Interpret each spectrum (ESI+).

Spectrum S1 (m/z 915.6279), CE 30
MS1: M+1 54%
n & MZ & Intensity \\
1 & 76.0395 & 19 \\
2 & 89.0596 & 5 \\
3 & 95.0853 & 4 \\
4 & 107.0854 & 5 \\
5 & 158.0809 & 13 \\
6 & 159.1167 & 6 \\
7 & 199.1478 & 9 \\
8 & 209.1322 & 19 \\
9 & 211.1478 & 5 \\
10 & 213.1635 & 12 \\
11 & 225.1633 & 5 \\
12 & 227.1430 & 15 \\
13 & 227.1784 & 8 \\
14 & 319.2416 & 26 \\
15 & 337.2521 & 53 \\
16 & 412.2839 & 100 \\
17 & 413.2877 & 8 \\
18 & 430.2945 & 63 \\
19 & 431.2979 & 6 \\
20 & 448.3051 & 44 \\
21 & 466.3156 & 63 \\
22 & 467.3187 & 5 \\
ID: Small ions: 159.1167 C12H15+, 158.0809 C7H12NO3+, 76.0395 C2H6NO2+. RT = 11.6 min

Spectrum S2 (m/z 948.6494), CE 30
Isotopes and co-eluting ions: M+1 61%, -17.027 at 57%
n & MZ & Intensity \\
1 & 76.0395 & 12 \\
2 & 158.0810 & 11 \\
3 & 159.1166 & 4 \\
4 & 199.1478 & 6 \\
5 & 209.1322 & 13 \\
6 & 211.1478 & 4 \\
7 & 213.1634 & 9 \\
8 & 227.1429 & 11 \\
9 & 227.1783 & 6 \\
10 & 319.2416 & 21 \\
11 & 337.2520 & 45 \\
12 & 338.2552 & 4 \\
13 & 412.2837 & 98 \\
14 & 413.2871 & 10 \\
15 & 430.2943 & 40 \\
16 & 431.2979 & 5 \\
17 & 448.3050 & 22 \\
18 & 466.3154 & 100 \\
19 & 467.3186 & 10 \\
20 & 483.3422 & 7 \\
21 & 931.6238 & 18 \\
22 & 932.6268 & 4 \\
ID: Precursor loses NH3 to 931.6238. Tentatively glycocholic acid, CC(CCC(=O)NCC(=O)O)C1CCC2C3C(O)CC4CC(O)CCC4(C)C3CC(O)C12C (C26H43NO6, [2M+NH4]+). This ion alone may not settle the call. Confidence 0.69. RT = 11.5 min

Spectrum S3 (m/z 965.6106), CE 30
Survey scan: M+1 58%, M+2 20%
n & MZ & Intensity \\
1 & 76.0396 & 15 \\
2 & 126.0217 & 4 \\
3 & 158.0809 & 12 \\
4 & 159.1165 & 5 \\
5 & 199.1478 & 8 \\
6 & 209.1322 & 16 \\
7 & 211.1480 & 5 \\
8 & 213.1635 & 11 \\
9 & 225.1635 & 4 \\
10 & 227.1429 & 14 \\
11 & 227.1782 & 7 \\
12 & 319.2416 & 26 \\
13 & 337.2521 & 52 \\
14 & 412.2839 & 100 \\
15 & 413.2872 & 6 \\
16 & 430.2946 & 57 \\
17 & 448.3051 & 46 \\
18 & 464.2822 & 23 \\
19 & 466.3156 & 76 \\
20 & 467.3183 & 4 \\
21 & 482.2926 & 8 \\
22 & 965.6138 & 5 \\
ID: Small ions: 159.1165 C12H15+, 158.0809 C7H12NO3+, 76.0396 C2H6NO2+. RT = 11.6 min

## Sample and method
MS platform: Thermo Scientific Q Exactive Plus
Repository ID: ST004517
